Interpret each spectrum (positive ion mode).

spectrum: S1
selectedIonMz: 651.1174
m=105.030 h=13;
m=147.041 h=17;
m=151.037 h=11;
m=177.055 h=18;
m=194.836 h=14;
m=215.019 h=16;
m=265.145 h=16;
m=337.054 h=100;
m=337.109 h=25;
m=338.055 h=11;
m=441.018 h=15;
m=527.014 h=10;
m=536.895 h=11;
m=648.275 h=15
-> Ion formula probably C26H28NaO18+. A better scan would help confirm this. Observed at 85 s.

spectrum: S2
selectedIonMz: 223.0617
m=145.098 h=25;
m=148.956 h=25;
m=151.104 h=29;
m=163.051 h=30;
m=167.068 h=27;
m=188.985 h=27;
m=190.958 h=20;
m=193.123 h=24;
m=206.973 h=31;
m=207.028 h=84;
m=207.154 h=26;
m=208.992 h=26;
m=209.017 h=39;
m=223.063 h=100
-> Formula: undetermined. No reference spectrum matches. Observed at 144 s.

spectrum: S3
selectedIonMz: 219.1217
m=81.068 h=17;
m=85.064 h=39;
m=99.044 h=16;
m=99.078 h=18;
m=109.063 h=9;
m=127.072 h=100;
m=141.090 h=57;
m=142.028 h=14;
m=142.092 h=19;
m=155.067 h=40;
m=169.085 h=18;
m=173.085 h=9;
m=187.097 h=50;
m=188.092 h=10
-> Composition C10H19O5+; not identified further. A better scan would help confirm this. Observed at 169 s.

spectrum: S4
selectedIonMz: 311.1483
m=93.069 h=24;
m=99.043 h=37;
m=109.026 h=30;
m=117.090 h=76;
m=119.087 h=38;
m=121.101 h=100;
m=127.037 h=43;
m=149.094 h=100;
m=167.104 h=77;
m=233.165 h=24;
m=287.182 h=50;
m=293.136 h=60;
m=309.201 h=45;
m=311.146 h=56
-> Low-mass fragments fit 121.101 C9H13+. Formula: undetermined. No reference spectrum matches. Observed at 187 s.

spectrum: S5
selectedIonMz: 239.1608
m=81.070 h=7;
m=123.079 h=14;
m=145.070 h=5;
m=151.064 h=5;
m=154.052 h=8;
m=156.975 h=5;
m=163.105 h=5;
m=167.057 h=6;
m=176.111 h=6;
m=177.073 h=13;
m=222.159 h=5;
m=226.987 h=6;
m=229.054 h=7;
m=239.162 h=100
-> Formula: undetermined. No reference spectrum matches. Observed at 210 s.

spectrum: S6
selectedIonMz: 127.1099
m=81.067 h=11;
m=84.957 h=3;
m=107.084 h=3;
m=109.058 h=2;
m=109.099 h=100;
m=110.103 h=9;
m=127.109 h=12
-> Losses from the precursor: H2O to 109.099, C2H6O to 81.067. Formula: undetermined. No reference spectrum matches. Observed at 219 s.

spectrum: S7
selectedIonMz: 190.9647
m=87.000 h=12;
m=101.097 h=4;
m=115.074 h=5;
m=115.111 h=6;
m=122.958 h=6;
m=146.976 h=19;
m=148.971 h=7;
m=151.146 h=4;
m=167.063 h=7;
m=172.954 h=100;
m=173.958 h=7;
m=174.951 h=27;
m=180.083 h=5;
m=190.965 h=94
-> Reads as inorganic or metal-containing ion. (p = 0.80). Observed at 238 s.

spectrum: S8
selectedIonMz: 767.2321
m=109.025 h=7 (C4H6NaO2+);
m=163.060 h=6 (C6H11O5+);
m=218.279 h=7;
m=295.145 h=7;
m=344.117 h=6;
m=382.231 h=6;
m=395.108 h=100 (C20H20NaO7+);
m=396.113 h=45;
m=397.114 h=10;
m=422.050 h=7;
m=452.842 h=7;
m=578.672 h=9;
m=619.965 h=7;
m=702.354 h=8
-> Ion formula probably C40H40NaO14+. A better scan would help confirm this. (p = 0.77). Observed at 270 s.

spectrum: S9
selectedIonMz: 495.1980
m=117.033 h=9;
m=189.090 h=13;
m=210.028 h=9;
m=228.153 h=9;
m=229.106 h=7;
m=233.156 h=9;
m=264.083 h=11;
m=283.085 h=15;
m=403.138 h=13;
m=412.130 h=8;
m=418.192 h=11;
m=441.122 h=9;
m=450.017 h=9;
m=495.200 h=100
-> Ion formula probably C26H32NaO8+. Another ion of the same compound would help confirm this. Observed at 281 s.

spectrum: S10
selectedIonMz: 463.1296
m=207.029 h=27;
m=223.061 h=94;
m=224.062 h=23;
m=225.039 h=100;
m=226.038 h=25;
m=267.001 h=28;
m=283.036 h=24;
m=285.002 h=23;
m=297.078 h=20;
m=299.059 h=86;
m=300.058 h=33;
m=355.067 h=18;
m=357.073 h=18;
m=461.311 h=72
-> Formula: undetermined. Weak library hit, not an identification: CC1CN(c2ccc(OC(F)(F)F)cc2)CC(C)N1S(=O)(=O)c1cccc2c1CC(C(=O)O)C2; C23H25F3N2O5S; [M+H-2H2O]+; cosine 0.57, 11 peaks. Observed at 286 s.

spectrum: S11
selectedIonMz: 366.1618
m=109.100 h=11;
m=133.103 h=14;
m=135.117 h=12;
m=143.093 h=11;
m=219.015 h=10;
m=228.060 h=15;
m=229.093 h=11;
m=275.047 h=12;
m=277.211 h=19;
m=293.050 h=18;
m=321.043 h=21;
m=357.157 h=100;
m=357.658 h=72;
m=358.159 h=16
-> Low-mass fragments fit 135.117 C10H15+, 109.100 C8H13+. Formula: undetermined. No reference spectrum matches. Observed at 301 s.

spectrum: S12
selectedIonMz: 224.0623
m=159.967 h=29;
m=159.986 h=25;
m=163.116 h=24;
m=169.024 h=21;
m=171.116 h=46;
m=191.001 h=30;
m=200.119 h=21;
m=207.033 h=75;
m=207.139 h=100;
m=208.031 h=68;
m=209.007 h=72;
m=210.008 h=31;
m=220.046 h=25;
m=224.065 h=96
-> Formula: undetermined. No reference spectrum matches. Observed at 304 s.

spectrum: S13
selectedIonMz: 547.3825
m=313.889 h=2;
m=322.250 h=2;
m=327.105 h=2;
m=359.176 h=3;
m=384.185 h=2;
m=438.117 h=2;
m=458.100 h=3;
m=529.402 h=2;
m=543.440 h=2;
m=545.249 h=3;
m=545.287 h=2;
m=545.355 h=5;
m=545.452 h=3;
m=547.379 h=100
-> Ion formula probably C27H56NaO9+. Another ion of the same compound would help confirm this. Observed at 425 s.

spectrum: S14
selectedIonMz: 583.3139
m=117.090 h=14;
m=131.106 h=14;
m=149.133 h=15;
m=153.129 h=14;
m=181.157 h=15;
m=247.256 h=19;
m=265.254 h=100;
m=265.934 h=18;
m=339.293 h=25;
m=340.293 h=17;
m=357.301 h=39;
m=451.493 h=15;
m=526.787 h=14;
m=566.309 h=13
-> Low-mass fragments fit 149.133 C11H17+. Formula: undetermined. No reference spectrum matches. Observed at 446 s.

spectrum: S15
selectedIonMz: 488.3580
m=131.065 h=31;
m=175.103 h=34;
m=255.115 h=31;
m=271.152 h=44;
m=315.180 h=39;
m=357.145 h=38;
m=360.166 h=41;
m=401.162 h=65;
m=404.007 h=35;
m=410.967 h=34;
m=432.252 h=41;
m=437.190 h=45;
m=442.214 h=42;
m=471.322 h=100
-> Composition C26H50NO7+; not identified further. A better scan would help confirm this. Much of the strong signal is not assigned to this ion. Observed at 456 s.

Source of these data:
Organism or sample type: Citrus sinensis
Acquired on: maXis 4G
Run details: extract: ethanol; material: leaf; strain: Valencia orange
Project: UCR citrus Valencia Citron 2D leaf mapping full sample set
